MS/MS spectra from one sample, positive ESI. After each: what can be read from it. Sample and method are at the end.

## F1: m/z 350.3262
333.302 = 27 [C19H41O4+ (loss of NH3)] | 235.206 = 5 | 185.154 = 25 [C11H21O2+ (loss of C8H23NO2)] | 165.076 = 10 | 151.096 = 100 [C6H15O4+ (loss of C13H29N)] | 147.065 = 13 | 133.086 = 22 | 121.101 = 4 [C9H13+] | 119.071 = 18 [C5H11O3+] | 109.101 = 4 | 107.071 = 26 [C4H11O3+] | 103.076 = 58 [C5H11O2+] | 103.039 = 59 [C4H7O3+] | 99.117 = 4 [C7H15+] | 95.086 = 6 [C7H11+] | 89.060 = 90 | 87.045 = 35 [C4H7O2+] | 85.102 = 59 [C6H13+]
Interpretation: Tentatively 2-[2-(2-tridecoxyethoxy)ethoxy]ethanol, CCCCCCCCCCCCCOCCOCCOCCO or a related isomer (C19H40O4, [M+NH4]+). Class: Organooxygen compounds. (p = 0.52). Elutes at 648 s.
Candidates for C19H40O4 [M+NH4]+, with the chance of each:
  2-[2-(2-tridecoxyethoxy)ethoxy]ethanol, CCCCCCCCCCCCCOCCOCCOCCO 0.52
  something else 0.48

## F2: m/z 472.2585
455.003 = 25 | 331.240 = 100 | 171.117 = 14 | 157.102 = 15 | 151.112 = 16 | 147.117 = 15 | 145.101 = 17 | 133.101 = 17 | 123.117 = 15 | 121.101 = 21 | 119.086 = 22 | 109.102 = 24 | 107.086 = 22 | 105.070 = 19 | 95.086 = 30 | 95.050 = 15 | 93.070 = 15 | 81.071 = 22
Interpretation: Losses from the precursor: C2H8NO4P to 331.240. Low-mass fragments fit 151.112 C10H15O+, 147.117 C11H15+, 133.101 C10H13+, 123.117 C9H15+, 121.101 C9H13+, 119.086 C9H11+, 109.102 C8H13+, 107.086 C8H11+, 105.070 C8H9+, 95.086 C7H11+, 95.050 C6H7O+, 93.070 C7H9+, 81.071 C6H9+. Ranked ion formulas (unconfirmed): C20H44NO7P2+ (score 0.39, explains 86%). Elutes at 636 s.

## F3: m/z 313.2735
313.273 = 100 [precursor] | 281.191 = 22 | 253.196 = 14 | 211.148 = 15 | 199.148 = 23 | 197.133 = 16 | 157.101 = 23 | 145.101 = 55 | 133.101 = 16 [C10H13+ (loss of C9H24O3)] | 121.102 = 14 [C9H13+ (loss of C10H24O3)] | 119.086 = 21 [C9H11+ (loss of C10H26O3)] | 109.102 = 42 [C8H13+] | 105.070 = 16 [C8H9+] | 95.086 = 49 [C7H11+] | 91.055 = 18 [C7H7+] | 85.102 = 21 [C6H13+] | 83.086 = 16 [C6H11+] | 81.071 = 36 [C6H9+]
Interpretation: Probably MG 16:0, C19H38O4, as [M+H-H2O]+. (p = 0.71). Elutes at 645 s.

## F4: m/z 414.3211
397.295 = 12 [C23H41O5+ (loss of NH3)] | 291.232 = 7 | 271.154 = 100 | 247.206 = 6 | 209.117 = 14 | 177.112 = 7 | 165.091 = 53 [C10H13O2+] | 147.081 = 7 [C10H11O+] | 133.086 = 24 | 121.065 = 79 [C8H9O+] | 113.006 = 12 | 99.045 = 12 [C5H7O2+] | 95.086 = 6 [C7H11+] | 95.049 = 6 [C6H7O+] | 93.070 = 14 [C7H9+] | 89.060 = 50 | 85.102 = 19 [C6H13+] | 81.070 = 6 [C6H9+]
Interpretation: Ion formula C23H44NO5+; adduct and structure open. (p = 1.00). Elutes at 642 s.

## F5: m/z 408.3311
312.253 = 8 [C18H34NO3+ (loss of C3H12O3)] | 295.227 = 71 [C18H31O3+ (loss of C3H15NO3)] | 280.228 = 28 | 263.201 = 100 | 245.190 = 12 | 203.180 = 16 [C15H23+] | 147.117 = 7 [C11H15+] | 133.101 = 8 [C10H13+] | 121.102 = 9 [C9H13+] | 119.086 = 11 [C9H11+] | 113.096 = 7 [C7H13O+] | 109.101 = 14 [C8H13+] | 107.086 = 12 [C8H11+] | 105.070 = 8 [C8H9+] | 99.081 = 11 [C6H11O+] | 95.086 = 13 [C7H11+] | 93.070 = 11 [C7H9+] | 81.070 = 11 [C6H9+]
Interpretation: Ion formula probably C21H46NO6+. This scan alone may not settle the call. (p = 0.74). Elutes at 654 s.
Candidates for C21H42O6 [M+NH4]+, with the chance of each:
  2-[2-[2-(2-dodecoxyethoxy)ethoxy]ethoxy]ethyl formate, CCCCCCCCCCCCOCCOCCOCCOCCOC=O 0.35
  something else 0.65

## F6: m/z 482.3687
341.305 = 26 [C21H41O3+ (loss of C3H11NO5)] | 227.201 = 100 [C14H27O2+] | 185.133 = 3 | 159.117 = 3 | 151.097 = 3 | 145.101 = 4 | 133.102 = 4 [C10H13+] | 133.086 = 4 | 121.102 = 3 | 109.102 = 6 [C8H13+] | 107.086 = 5 [C8H11+] | 104.107 = 16 | 97.102 = 3 | 95.086 = 8 [C7H11+] | 95.050 = 3 | 93.070 = 3 | 89.060 = 9 [C4H9O2+] | 81.071 = 6 [C6H9+]
Interpretation: Tentatively CCCCCCCCCCCC(=O)OCCOCCOCCOCCOCCOCCO or a related isomer (C24H48O8, [M+NH4]+). (p = 0.69). Elutes at 637 s.
Candidates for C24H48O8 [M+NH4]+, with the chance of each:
  CCCCCCCCCCCC(=O)OCCOCCOCCOCCOCCOCCO 0.69
  something else 0.31

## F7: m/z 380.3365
363.311 = 26 [C20H43O5+ (loss of NH3)] | 213.237 = 3 | 195.123 = 68 [C8H19O5+ (loss of C12H27N)] | 177.113 = 14 | 151.097 = 8 [C6H15O4+] | 145.101 = 6 | 133.086 = 53 | 121.102 = 3 | 119.086 = 4 [C9H11+] | 109.102 = 4 [C8H13+] | 107.070 = 7 [C4H11O3+] | 105.070 = 4 [C8H9+] | 97.102 = 6 [C7H13+] | 95.086 = 7 [C7H11+] | 93.070 = 4 | 89.060 = 100 | 85.102 = 15 [C6H13+] | 81.071 = 4
Interpretation: [M+NH4]+ of C20H42O5; probably 3,6,9,12-Tetraoxatetracosan-1-ol, CCCCCCCCCCCCOCCOCCOCCOCCO or a near isomer. Class: Organooxygen compounds. (p = 0.81). Elutes at 649 s.
Candidates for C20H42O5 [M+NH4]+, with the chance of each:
  3,6,9,12-Tetraoxatetracosan-1-ol, CCCCCCCCCCCCOCCOCCOCCOCCO 0.81
  2-[2-[2-[2-(3-methylundecoxy)ethoxy]ethoxy]ethoxy]ethanol, CCCCCCCCC(C)CCOCCOCCOCCOCCO 0.06
  something else 0.13

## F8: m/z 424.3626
407.337 = 10 [C22H47O6+ (loss of NH3)] | 239.149 = 63 [C10H23O6+ (loss of C12H27N)] | 195.122 = 4 | 177.113 = 10 | 157.102 = 4 | 151.097 = 7 [C6H15O4+] | 145.101 = 4 | 133.086 = 79 | 121.101 = 5 [C9H13+] | 111.081 = 3 | 109.102 = 4 [C8H13+] | 107.071 = 3 | 105.070 = 3 | 95.086 = 6 [C7H11+] | 93.070 = 3 | 89.060 = 100 | 85.102 = 12 [C6H13+] | 81.071 = 4 [C6H9+]
Interpretation: [M+NH4]+ of C22H46O6; probably Laureth-5, CCCCCCCCCCCCOCCOCCOCCOCCOCCO or a near isomer. (p = 0.78). Elutes at 650 s.
Candidates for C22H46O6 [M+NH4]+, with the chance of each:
  Laureth-5, CCCCCCCCCCCCOCCOCCOCCOCCOCCO 0.78
  something else 0.22

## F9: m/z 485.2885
485.282 = 4 | 313.274 = 100 [C19H37O3+ (loss of C3H9O6P)] | 257.248 = 5 [C16H33O2+] | 145.101 = 4 | 133.101 = 4 [C10H13+] | 125.096 = 4 [C8H13O+] | 123.117 = 5 [C9H15+] | 121.101 = 6 [C9H13+] | 119.086 = 8 [C9H11+] | 109.102 = 12 [C8H13+] | 107.086 = 7 [C8H11+] | 105.070 = 5 [C8H9+] | 97.102 = 6 [C7H13+] | 95.086 = 14 [C7H11+] | 85.102 = 8 [C6H13+] | 85.065 = 5 [C5H9O+] | 83.086 = 5 [C6H11+] | 81.071 = 11 [C6H9+]
Interpretation: Probably LPG 16:0, C22H45O9P, as [M+H]+. (p = 0.83). Elutes at 645 s.

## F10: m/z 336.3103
319.284 = 9 | 248.173 = 6 | 151.097 = 100 [C6H15O4+ (loss of C12H27N)] | 135.117 = 4 | 133.086 = 22 | 123.117 = 5 [C9H15+] | 121.102 = 4 [C9H13+] | 109.101 = 10 [C8H13+] | 107.071 = 6 [C4H11O3+] | 103.076 = 4 [C5H11O2+] | 100.076 = 18 | 97.101 = 6 [C7H13+] | 95.086 = 14 [C7H11+] | 93.070 = 5 [C7H9+] | 89.060 = 98 | 85.102 = 14 [C6H13+] | 83.086 = 7 [C6H11+] | 81.070 = 11 [C6H9+]
Interpretation: Tentatively Triethylene Glycol Monododecyl Ether, CCCCCCCCCCCCOCCOCCOCCO or a related isomer (C18H38O4, [M+NH4]+). (p = 0.69). Elutes at 649 s.
Candidates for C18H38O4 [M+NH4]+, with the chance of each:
  Triethylene Glycol Monododecyl Ether, CCCCCCCCCCCCOCCOCCOCCO 0.69
  something else 0.31

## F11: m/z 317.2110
317.210 = 100 [precursor] | 299.202 = 28 [C20H27O2+ (loss of H2O)] | 285.184 = 97 | 281.190 = 48 | 263.179 = 20 | 257.189 = 43 | 257.155 = 28 [C17H21O2+ (loss of C3H8O)] | 239.180 = 40 [C18H23+ (loss of C2H6O3)] | 197.133 = 26 [C15H17+ (loss of C5H12O3)] | 161.096 = 66 [C11H13O+ (loss of C9H16O2)] | 145.101 = 20 | 133.101 = 44 [C10H13+ (loss of C10H16O3)] | 121.101 = 20 [C9H13+ (loss of C11H16O3)] | 109.102 = 23 [C8H13+] | 107.086 = 24 [C8H11+] | 105.070 = 25 [C8H9+] | 95.086 = 25 [C7H11+] | 81.070 = 19 [C6H9+]
Interpretation: Ion formula C20H29O3+; adduct and structure open. (p = 1.00). Elutes at 641 s.

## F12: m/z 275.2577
257.190 = 4 | 217.160 = 11 | 194.109 = 17 | 193.101 = 6 | 179.085 = 15 | 175.112 = 3 | 165.070 = 10 | 159.117 = 5 | 147.117 = 3 | 121.101 = 3 | 119.085 = 3 | 107.071 = 69 [C4H11O3+ (loss of C12H24)] | 97.102 = 3 | 95.086 = 3 | 93.070 = 5 [C7H9+ (loss of C9H26O3)] | 89.060 = 100 | 85.102 = 30 [C6H13+ (loss of C10H22O3)] | 81.070 = 4
Interpretation: Tentatively 2-(2-dodecoxyethoxy)ethanol, CCCCCCCCCCCCOCCOCCO or a related isomer (C16H34O3, [M+H]+). (p = 0.57). Elutes at 654 s.
Candidates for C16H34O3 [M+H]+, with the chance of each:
  2-(2-dodecoxyethoxy)ethanol, CCCCCCCCCCCCOCCOCCO 0.57
  something else 0.43

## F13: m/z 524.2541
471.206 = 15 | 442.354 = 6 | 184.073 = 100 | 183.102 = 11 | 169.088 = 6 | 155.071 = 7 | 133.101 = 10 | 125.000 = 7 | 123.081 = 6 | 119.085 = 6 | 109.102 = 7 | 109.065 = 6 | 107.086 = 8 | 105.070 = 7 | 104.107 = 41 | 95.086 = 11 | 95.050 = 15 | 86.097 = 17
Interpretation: Low-mass fragments fit 155.071 C8H11O3+, 133.101 C10H13+, 123.081 C8H11O+, 119.085 C9H11+, 109.102 C8H13+, 109.065 C7H9O+, 107.086 C8H11+, 105.070 C8H9+, 104.107 C5H14NO+, 95.086 C7H11+, 95.050 C6H7O+, 86.097 C5H12N+. Elutes at 644 s.

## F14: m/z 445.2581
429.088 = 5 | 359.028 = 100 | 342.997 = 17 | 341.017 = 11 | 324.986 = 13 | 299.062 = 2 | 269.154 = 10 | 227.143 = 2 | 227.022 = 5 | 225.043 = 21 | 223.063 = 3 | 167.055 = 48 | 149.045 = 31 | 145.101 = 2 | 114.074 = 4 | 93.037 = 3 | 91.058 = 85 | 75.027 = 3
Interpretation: Reads as siloxane background ion. (p = 0.95). Elutes at 650 s.

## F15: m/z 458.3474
441.320 = 25 | 315.180 = 83 [C16H27O6+ (loss of C9H21N)] | 291.231 = 29 | 236.054 = 26 | 209.117 = 24 [C12H17O3+] | 165.091 = 64 [C10H13O2+] | 149.096 = 25 [C10H13O+] | 147.080 = 22 [C10H11O+] | 133.101 = 23 [C10H13+] | 133.086 = 81 | 123.117 = 21 [C9H15+] | 121.065 = 100 [C8H9O+] | 109.101 = 33 [C8H13+] | 107.086 = 22 [C8H11+] | 95.086 = 27 [C7H11+] | 93.070 = 27 [C7H9+] | 89.060 = 89 | 81.070 = 23 [C6H9+]
Interpretation: Tentatively CCCCCCCCCc1ccc(OCCOCCOCCOCCOCCO)cc1 or a related isomer (C25H44O6, [M+NH4]+). (p = 0.50). Elutes at 643 s.
Candidates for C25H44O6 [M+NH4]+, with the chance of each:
  CCCCCCC(C)(C)c1ccc(OCCOCCOCCOCCOCCO)cc1 0.28
  CCCCCCCCCc1ccc(OCCOCCOCCOCCOCCO)cc1 0.14
  something else 0.58

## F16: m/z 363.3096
363.310 = 5 [precursor] | 257.248 = 1 | 195.123 = 18 [C8H19O5+ (loss of C12H24)] | 177.112 = 6 | 151.096 = 6 [C6H15O4+] | 133.086 = 37 | 111.117 = 1 | 107.071 = 5 [C4H11O3+] | 97.102 = 3 | 89.060 = 100 | 87.045 = 1 | 85.102 = 16 [C6H13+] | 83.086 = 1
Interpretation: Tentatively 3,6,9,12-Tetraoxatetracosan-1-ol, CCCCCCCCCCCCOCCOCCOCCOCCO or a related isomer (C20H42O5, [M+H]+). (p = 0.58). Elutes at 653 s.
Candidates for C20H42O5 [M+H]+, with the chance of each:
  3,6,9,12-Tetraoxatetracosan-1-ol, CCCCCCCCCCCCOCCOCCOCCOCCO 0.30
  2-[2-[2-[2-(3-methylundecoxy)ethoxy]ethoxy]ethoxy]ethanol, CCCCCCCCC(C)CCOCCOCCOCCOCCO 0.03
  something else 0.67

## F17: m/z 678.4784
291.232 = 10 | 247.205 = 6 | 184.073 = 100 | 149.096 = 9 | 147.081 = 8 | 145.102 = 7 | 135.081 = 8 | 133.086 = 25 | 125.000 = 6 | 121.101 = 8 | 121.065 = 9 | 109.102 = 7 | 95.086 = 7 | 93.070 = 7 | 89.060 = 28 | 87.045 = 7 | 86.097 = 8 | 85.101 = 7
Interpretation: Low-mass fragments fit 135.081 C9H11O+, 133.086 C6H13O3+, 121.101 C9H13+, 109.102 C8H13+, 95.086 C7H11+, 93.070 C7H9+, 89.060 C4H9O2+, 87.045 C4H7O2+, 86.097 C5H12N+, 85.101 C6H13+. Elutes at 639 s.

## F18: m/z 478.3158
442.353 = 46 | 429.261 = 16 | 369.242 = 100 [C24H33O3+ (loss of C3H11NO3)] | 351.233 = 41 [C24H31O2+ (loss of C3H13NO4)] | 254.116 = 24 [C13H18O5+•] | 199.111 = 20 [C14H15O+] | 173.096 = 14 | 144.102 = 15 | 133.101 = 21 [C10H13+] | 121.102 = 14 [C9H13+] | 119.086 = 18 [C9H11+] | 109.102 = 24 [C8H13+] | 107.086 = 18 [C8H11+] | 105.070 = 15 [C8H9+] | 99.044 = 19 [C5H7O2+] | 95.086 = 23 [C7H11+] | 93.070 = 15 [C7H9+] | 81.071 = 16 [C6H9+]
Interpretation: Ion C27H44NO6+, likely [M+NH4]+ of C27H40O6; structure open. (p = 0.86). Elutes at 640 s.

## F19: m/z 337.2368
320.288 = 20 | 281.153 = 2 | 263.143 = 2 | 258.251 = 2 | 249.184 = 2 | 221.154 = 12 [C14H21O2+ (loss of C6H12O2)] | 152.100 = 22 | 151.097 = 47 [C6H15O4+ (loss of C14H18)] | 137.060 = 2 | 134.089 = 10 | 133.086 = 23 | 107.071 = 6 [C4H11O3+] | 97.102 = 2 | 90.063 = 27 | 89.060 = 100 | 86.105 = 7 | 85.102 = 16 [C6H13+] | 83.086 = 1
Interpretation: Ion C20H33O4+, likely [M+H]+ of C20H32O4; structure open. (p = 0.84). Elutes at 652 s.

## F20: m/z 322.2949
305.269 = 20 [C17H37O4+ (loss of NH3)] | 243.232 = 2 | 151.097 = 79 [C6H15O4+ (loss of C11H25N)] | 133.086 = 28 | 107.071 = 6 [C4H11O3+] | 99.117 = 1 | 97.102 = 2 | 89.060 = 100 | 85.102 = 17 [C6H13+] | 83.086 = 1
Interpretation: Tentatively 2-[2-(2-undecoxyethoxy)ethoxy]ethanol, CCCCCCCCCCCOCCOCCOCCO or a related isomer (C17H36O4, [M+NH4]+). (p = 0.69). Elutes at 639 s.
Candidates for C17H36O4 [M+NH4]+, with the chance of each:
  2-[2-(2-undecoxyethoxy)ethoxy]ethanol, CCCCCCCCCCCOCCOCCOCCO 0.69
  2-[2-[2-(9-methyldecoxy)ethoxy]ethoxy]ethanol, CC(C)CCCCCCCCOCCOCCOCCO 0.07
  something else 0.24

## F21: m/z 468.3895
283.175 = 77 [C12H27O7+ (loss of C12H27N)] | 239.148 = 5 | 195.122 = 5 | 177.112 = 19 | 171.117 = 4 [C13H15+] | 159.117 = 4 | 145.101 = 4 | 135.117 = 4 | 133.086 = 78 | 121.101 = 4 [C9H13+] | 119.086 = 6 [C9H11+] | 107.086 = 5 [C8H11+] | 105.070 = 4 | 95.086 = 5 [C7H11+] | 93.070 = 5 [C7H9+] | 89.060 = 100 | 85.102 = 6 [C6H13+] | 81.070 = 5 [C6H9+]
Interpretation: Ion C24H54NO7+, likely [M+NH4]+ of C24H50O7; structure open. Class: Organooxygen compounds. (p = 0.81). Elutes at 636 s.
Candidates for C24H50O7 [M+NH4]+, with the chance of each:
  Hexaethylene glycol monododecyl ether, CCCCCCCCCCCCOCCOCCOCCOCCOCCOCCO 0.38
  CCCCCCCCCCC(C)OCCOCCOCCOCCOCCOCCO (in silico) 0.05
  something else 0.57

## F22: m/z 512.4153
495.390 = 7 [C26H55O8+ (loss of NH3)] | 327.201 = 50 [C14H31O8+ (loss of C12H27N)] | 177.113 = 20 [C8H17O4+] | 159.117 = 10 [C12H15+] | 145.102 = 9 | 135.117 = 9 [C10H15+] | 133.102 = 12 [C10H13+] | 133.086 = 79 [C6H13O3+] | 123.081 = 7 [C8H11O+] | 121.101 = 10 [C9H13+] | 119.086 = 14 [C9H11+] | 109.102 = 11 [C8H13+] | 107.086 = 13 [C8H11+] | 95.086 = 12 [C7H11+] | 93.071 = 10 [C7H9+] | 89.060 = 100 [C4H9O2+] | 85.102 = 8 [C6H13+] | 81.070 = 11 [C6H9+]
Interpretation: Ion formula probably C26H58NO8+. (p = 0.80). Elutes at 647 s.
Candidates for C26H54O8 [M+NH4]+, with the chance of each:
  Dodecylheptaglycol, CCCCCCCCCCCCOCCOCCOCCOCCOCCOCCOCCO 0.38
  something else 0.62

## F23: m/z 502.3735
485.349 = 24 [C27H49O7+ (loss of NH3)] | 359.207 = 40 [C18H31O7+ (loss of C9H21N)] | 313.273 = 52 | 291.231 = 40 | 247.206 = 24 [C17H27O+] | 209.117 = 13 [C12H17O3+] | 177.112 = 16 | 165.091 = 44 [C10H13O2+] | 149.096 = 15 [C10H13O+] | 147.081 = 15 [C10H11O+] | 133.086 = 67 | 121.065 = 58 [C8H9O+] | 119.086 = 12 [C9H11+] | 107.086 = 10 [C8H11+] | 95.086 = 12 [C7H11+] | 93.070 = 14 [C7H9+] | 89.060 = 100 | 85.102 = 23 [C6H13+]
Interpretation: Tentatively CCCCCCCCCc1ccc(OCCOCCOCCOCCOCCOCCO)cc1 or a related isomer (C27H48O7, [M+NH4]+). (p = 0.52). Elutes at 642 s.
Candidates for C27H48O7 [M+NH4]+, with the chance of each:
  CCCCCCCCCc1ccc(OCCOCCOCCOCCOCCOCCO)cc1 0.37
  CCCCCCC(C)(C)c1ccc(OCCOCCOCCOCCOCCOCCO)cc1 0.07
  CCCCCCCCCc1ccccc1OCCOCCOCCOCCOCCOCCO 0.07
  something else 0.49

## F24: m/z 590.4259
291.232 = 33 [C19H31O2+] | 247.207 = 16 [C17H27O+] | 177.112 = 21 | 165.091 = 35 [C10H13O2+] | 149.096 = 31 [C10H13O+] | 147.080 = 21 [C10H11O+] | 135.080 = 27 [C9H11O+] | 133.101 = 17 [C10H13+] | 133.086 = 80 | 121.065 = 40 [C8H9O+] | 119.086 = 19 [C9H11+] | 109.102 = 17 [C8H13+] | 107.086 = 23 [C8H11+] | 95.086 = 18 [C7H11+] | 89.060 = 100 | 87.045 = 17 [C4H7O2+] | 85.102 = 15 [C6H13+] | 81.070 = 15 [C6H9+]
Interpretation: Tentatively CCCCCCCCCc1ccc(OCCOCCOCCOCCOCCOCCOCCOCCO)cc1 or a related isomer (C31H56O9, [M+NH4]+). (p = 0.51). Elutes at 640 s.
Candidates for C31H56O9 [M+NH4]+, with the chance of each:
  CCCCCCCCCc1ccc(OCCOCCOCCOCCOCCOCCOCCOCCO)cc1 0.09
  CCCCCCC(C)(C)c1ccc(OCCOCCOCCOCCOCCOCCOCCOCCO)cc1 0.06
  CCCCCCCCCc1ccccc1OCCOCCOCCOCCOCCOCCOCCOCCO 0.03
  something else 0.82

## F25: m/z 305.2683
273.185 = 5 | 269.154 = 5 | 161.132 = 3 | 151.097 = 35 [C6H15O4+ (loss of C11H22)] | 133.101 = 4 | 133.086 = 20 | 131.085 = 3 | 121.102 = 5 [C9H13+ (loss of C8H24O4)] | 119.086 = 3 | 109.102 = 4 | 107.086 = 5 [C8H11+ (loss of C9H26O4)] | 107.071 = 5 [C4H11O3+ (loss of C13H26O)] | 105.071 = 3 | 97.102 = 3 | 95.086 = 3 | 89.060 = 100 | 85.102 = 19 [C6H13+] | 81.070 = 5 [C6H9+]
Interpretation: Tentatively 2-[2-(2-undecoxyethoxy)ethoxy]ethanol, CCCCCCCCCCCOCCOCCOCCO or a related isomer (C17H36O4, [M+H]+). (p = 0.69). Elutes at 639 s.
Candidates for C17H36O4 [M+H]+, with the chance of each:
  2-[2-(2-undecoxyethoxy)ethoxy]ethanol, CCCCCCCCCCCOCCOCCOCCO 0.69
  2-[2-[2-(8-methyldecoxy)ethoxy]ethoxy]ethanol, CCC(C)CCCCCCCOCCOCCOCCO 0.03
  something else 0.28

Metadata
Source given for the study: environmental samples
Instrument: Q Exactive
Preparation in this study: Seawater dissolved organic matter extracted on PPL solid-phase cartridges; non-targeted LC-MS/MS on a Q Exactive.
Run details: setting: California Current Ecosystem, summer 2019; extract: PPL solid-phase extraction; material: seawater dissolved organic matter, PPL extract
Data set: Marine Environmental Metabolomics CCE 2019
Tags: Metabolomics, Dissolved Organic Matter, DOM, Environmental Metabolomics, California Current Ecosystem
